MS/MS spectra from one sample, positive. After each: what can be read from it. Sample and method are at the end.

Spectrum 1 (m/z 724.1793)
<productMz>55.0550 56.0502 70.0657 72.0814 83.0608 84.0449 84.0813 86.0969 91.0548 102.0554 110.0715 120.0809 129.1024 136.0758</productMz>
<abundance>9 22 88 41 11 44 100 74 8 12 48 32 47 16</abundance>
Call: Low-mass fragments fit 120.0809 C8H10N+, 110.0715 C5H8N3+, 102.0554 C4H8NO2+, 91.0548 C7H7+, 86.0969 C5H12N+, 84.0813 C5H10N+, 84.0449 C4H6NO+, 83.0608 C4H7N2+, 72.0814 C4H10N+, 70.0657 C4H8N+, 56.0502 C3H6N+, 55.0550 C4H7+. Possible markers: 120.0809 (phenylalanine immonium), 110.0715 (histidine immonium), 86.0969 (leucine or isoleucine immonium). Observed at 366 s.

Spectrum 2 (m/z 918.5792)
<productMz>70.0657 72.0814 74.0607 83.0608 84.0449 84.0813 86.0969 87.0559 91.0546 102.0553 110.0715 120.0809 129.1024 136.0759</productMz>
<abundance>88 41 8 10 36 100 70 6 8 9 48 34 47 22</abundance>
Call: Low-mass fragments fit 120.0809 C8H10N+, 110.0715 C5H8N3+, 102.0553 C4H8NO2+, 91.0546 C7H7+, 87.0559 C3H7N2O+, 86.0969 C5H12N+, 84.0813 C5H10N+, 84.0449 C4H6NO+, 83.0608 C4H7N2+, 74.0607 C3H8NO+, 72.0814 C4H10N+, 70.0657 C4H8N+. Possible markers: 120.0809 (phenylalanine immonium), 110.0715 (histidine immonium), 86.0969 (leucine or isoleucine immonium). Observed at 364 s.

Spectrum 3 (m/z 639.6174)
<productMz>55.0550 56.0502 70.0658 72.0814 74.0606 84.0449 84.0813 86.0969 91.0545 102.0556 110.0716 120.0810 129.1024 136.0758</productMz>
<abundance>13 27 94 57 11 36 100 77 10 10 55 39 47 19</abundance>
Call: Low-mass fragments fit 120.0810 C8H10N+, 110.0716 C5H8N3+, 102.0556 C4H8NO2+, 91.0545 C7H7+, 86.0969 C5H12N+, 84.0813 C5H10N+, 84.0449 C4H6NO+, 74.0606 C3H8NO+, 72.0814 C4H10N+, 70.0658 C4H8N+, 56.0502 C3H6N+, 55.0550 C4H7+. Possible markers: 120.0810 (phenylalanine immonium), 110.0716 (histidine immonium), 86.0969 (leucine or isoleucine immonium). Ranked ion formulas (unconfirmed): C43H79N2O+, score 0.33. Observed at 363 s.

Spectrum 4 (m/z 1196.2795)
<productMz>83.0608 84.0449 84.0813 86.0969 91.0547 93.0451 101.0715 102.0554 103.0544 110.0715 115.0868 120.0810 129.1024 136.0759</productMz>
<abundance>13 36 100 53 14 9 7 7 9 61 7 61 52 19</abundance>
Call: Low-mass fragments fit 120.0810 C8H10N+, 115.0868 C5H11N2O+, 110.0715 C5H8N3+, 103.0544 C8H7+, 102.0554 C4H8NO2+, 101.0715 C4H9N2O+, 93.0451 C5H5N2+, 91.0547 C7H7+, 86.0969 C5H12N+, 84.0813 C5H10N+, 84.0449 C4H6NO+, 83.0608 C4H7N2+. Possible markers: 120.0810 (phenylalanine immonium), 110.0715 (histidine immonium), 86.0969 (leucine or isoleucine immonium). Observed at 359 s.

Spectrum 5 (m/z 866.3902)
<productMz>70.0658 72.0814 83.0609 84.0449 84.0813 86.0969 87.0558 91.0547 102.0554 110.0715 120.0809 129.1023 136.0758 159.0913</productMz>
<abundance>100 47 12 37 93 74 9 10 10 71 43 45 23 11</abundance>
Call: Low-mass fragments fit 159.0913 C10H11N2+, 120.0809 C8H10N+, 110.0715 C5H8N3+, 102.0554 C4H8NO2+, 91.0547 C7H7+, 87.0558 C3H7N2O+, 86.0969 C5H12N+, 84.0813 C5H10N+, 84.0449 C4H6NO+, 83.0609 C4H7N2+, 72.0814 C4H10N+, 70.0658 C4H8N+. Possible markers: 120.0809 (phenylalanine immonium), 110.0715 (histidine immonium), 86.0969 (leucine or isoleucine immonium). Observed at 360 s.

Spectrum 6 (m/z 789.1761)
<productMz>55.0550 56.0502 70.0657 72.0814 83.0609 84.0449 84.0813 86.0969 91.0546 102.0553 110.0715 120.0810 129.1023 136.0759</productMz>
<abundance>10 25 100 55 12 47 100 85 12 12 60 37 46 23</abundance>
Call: Low-mass fragments fit 136.0759 C8H10NO+, 120.0810 C8H10N+, 110.0715 C5H8N3+, 102.0553 C4H8NO2+, 91.0546 C7H7+, 86.0969 C5H12N+, 84.0813 C5H10N+, 84.0449 C4H6NO+, 83.0609 C4H7N2+, 72.0814 C4H10N+, 70.0657 C4H8N+, 56.0502 C3H6N+, 55.0550 C4H7+. Possible markers: 136.0759 (tyrosine immonium), 120.0810 (phenylalanine immonium), 110.0715 (histidine immonium). Observed at 363 s.

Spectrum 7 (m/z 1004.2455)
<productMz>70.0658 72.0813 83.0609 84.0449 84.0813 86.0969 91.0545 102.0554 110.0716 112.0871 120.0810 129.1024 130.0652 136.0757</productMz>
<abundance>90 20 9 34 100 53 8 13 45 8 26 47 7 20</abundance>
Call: Low-mass fragments fit 130.0652 C9H8N+, 120.0810 C8H10N+, 112.0871 C5H10N3+, 110.0716 C5H8N3+, 102.0554 C4H8NO2+, 91.0545 C7H7+, 86.0969 C5H12N+, 84.0813 C5H10N+, 84.0449 C4H6NO+, 83.0609 C4H7N2+, 72.0813 C4H10N+, 70.0658 C4H8N+. Possible markers: 120.0810 (phenylalanine immonium), 110.0716 (histidine immonium), 86.0969 (leucine or isoleucine immonium). Observed at 367 s.

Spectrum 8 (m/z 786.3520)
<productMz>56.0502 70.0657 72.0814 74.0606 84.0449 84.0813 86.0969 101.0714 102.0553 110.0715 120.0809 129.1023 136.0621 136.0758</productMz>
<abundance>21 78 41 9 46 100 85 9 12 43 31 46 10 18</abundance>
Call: Low-mass fragments fit 136.0621 C5H6N5+, 120.0809 C8H10N+, 110.0715 C5H8N3+, 102.0553 C4H8NO2+, 101.0714 C4H9N2O+, 86.0969 C5H12N+, 84.0813 C5H10N+, 84.0449 C4H6NO+, 74.0606 C3H8NO+, 72.0814 C4H10N+, 70.0657 C4H8N+, 56.0502 C3H6N+. Possible markers: 120.0809 (phenylalanine immonium), 110.0715 (histidine immonium), 84.0813 (lysine or pipecolate immonium). Observed at 365 s.

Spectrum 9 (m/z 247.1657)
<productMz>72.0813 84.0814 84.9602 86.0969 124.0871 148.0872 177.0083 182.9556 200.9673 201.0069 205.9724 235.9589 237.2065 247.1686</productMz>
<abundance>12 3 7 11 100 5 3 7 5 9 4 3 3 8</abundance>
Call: The ion at 124.0871 would be the monomer if this is a proton-bound dimer. Low-mass fragments fit 148.0872 C8H10N3+, 124.0871 C6H10N3+, 86.0969 C5H12N+, 72.0813 C4H10N+. Ranked ion formulas (unconfirmed): C12H19N6+, score 0.35. Observed at 378 s.

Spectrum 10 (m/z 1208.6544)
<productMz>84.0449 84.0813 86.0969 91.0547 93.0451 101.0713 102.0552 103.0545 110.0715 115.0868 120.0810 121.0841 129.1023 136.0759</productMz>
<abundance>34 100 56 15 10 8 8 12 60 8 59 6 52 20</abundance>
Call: Low-mass fragments fit 120.0810 C8H10N+, 115.0868 C5H11N2O+, 110.0715 C5H8N3+, 103.0545 C8H7+, 102.0552 C4H8NO2+, 101.0713 C4H9N2O+, 93.0451 C5H5N2+, 91.0547 C7H7+, 86.0969 C5H12N+, 84.0813 C5H10N+, 84.0449 C4H6NO+. Possible markers: 120.0810 (phenylalanine immonium), 110.0715 (histidine immonium), 91.0547 (benzyl or tropylium). Observed at 361 s.

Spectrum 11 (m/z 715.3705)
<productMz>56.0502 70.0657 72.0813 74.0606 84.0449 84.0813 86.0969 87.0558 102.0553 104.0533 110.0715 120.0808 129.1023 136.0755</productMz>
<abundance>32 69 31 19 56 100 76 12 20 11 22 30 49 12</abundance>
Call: Low-mass fragments fit 120.0808 C8H10N+, 110.0715 C5H8N3+, 102.0553 C4H8NO2+, 87.0558 C3H7N2O+, 86.0969 C5H12N+, 84.0813 C5H10N+, 84.0449 C4H6NO+, 74.0606 C3H8NO+, 72.0813 C4H10N+, 70.0657 C4H8N+, 56.0502 C3H6N+. Possible markers: 120.0808 (phenylalanine immonium), 110.0715 (histidine immonium), 86.0969 (leucine or isoleucine immonium). Observed at 369 s.

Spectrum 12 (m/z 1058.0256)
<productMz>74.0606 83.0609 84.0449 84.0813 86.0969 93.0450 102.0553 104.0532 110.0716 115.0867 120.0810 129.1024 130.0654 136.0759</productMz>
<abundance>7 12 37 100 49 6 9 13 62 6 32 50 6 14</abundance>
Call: Low-mass fragments fit 130.0654 C9H8N+, 120.0810 C8H10N+, 115.0867 C5H11N2O+, 110.0716 C5H8N3+, 102.0553 C4H8NO2+, 93.0450 C5H5N2+, 86.0969 C5H12N+, 84.0813 C5H10N+, 84.0449 C4H6NO+, 83.0609 C4H7N2+, 74.0606 C3H8NO+. Possible markers: 120.0810 (phenylalanine immonium), 110.0716 (histidine immonium), 86.0969 (leucine or isoleucine immonium). Observed at 368 s.

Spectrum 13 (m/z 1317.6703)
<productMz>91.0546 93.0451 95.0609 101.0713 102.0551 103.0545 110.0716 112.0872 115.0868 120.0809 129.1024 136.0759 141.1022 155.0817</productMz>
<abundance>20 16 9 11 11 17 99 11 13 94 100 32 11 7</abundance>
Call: Low-mass fragments fit 120.0809 C8H10N+, 115.0868 C5H11N2O+, 112.0872 C5H10N3+, 110.0716 C5H8N3+, 103.0545 C8H7+, 102.0551 C4H8NO2+, 101.0713 C4H9N2O+, 95.0609 C5H7N2+, 93.0451 C5H5N2+, 91.0546 C7H7+. Possible markers: 120.0809 (phenylalanine immonium), 110.0716 (histidine immonium), 91.0546 (benzyl or tropylium). Observed at 364 s.

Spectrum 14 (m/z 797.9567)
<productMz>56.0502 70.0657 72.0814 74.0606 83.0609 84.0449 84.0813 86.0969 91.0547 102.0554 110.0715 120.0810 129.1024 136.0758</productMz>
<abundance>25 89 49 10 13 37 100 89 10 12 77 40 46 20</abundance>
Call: Low-mass fragments fit 120.0810 C8H10N+, 110.0715 C5H8N3+, 102.0554 C4H8NO2+, 91.0547 C7H7+, 86.0969 C5H12N+, 84.0813 C5H10N+, 84.0449 C4H6NO+, 83.0609 C4H7N2+, 74.0606 C3H8NO+, 72.0814 C4H10N+, 70.0657 C4H8N+, 56.0502 C3H6N+. Possible markers: 120.0810 (phenylalanine immonium), 110.0715 (histidine immonium), 86.0969 (leucine or isoleucine immonium). Observed at 361 s.

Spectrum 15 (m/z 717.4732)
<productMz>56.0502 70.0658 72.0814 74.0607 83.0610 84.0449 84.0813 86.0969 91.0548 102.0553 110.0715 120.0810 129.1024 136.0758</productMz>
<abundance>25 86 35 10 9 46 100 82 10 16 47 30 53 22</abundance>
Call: Low-mass fragments fit 120.0810 C8H10N+, 110.0715 C5H8N3+, 102.0553 C4H8NO2+, 91.0548 C7H7+, 86.0969 C5H12N+, 84.0813 C5H10N+, 84.0449 C4H6NO+, 83.0610 C4H7N2+, 74.0607 C3H8NO+, 72.0814 C4H10N+, 70.0658 C4H8N+, 56.0502 C3H6N+. Possible markers: 120.0810 (phenylalanine immonium), 110.0715 (histidine immonium), 86.0969 (leucine or isoleucine immonium). Ranked ion formulas (unconfirmed): C34H65N6O10+, score 0.09. Observed at 365 s.

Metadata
Species: Golden Syrian hamster
Acquired on: Q Exactive Plus
This injection: method: C8 column, positive mode, Q Exactive Plus; health: infected with Leishmania donovani; material: spleen; treatment: antibiotics
Study: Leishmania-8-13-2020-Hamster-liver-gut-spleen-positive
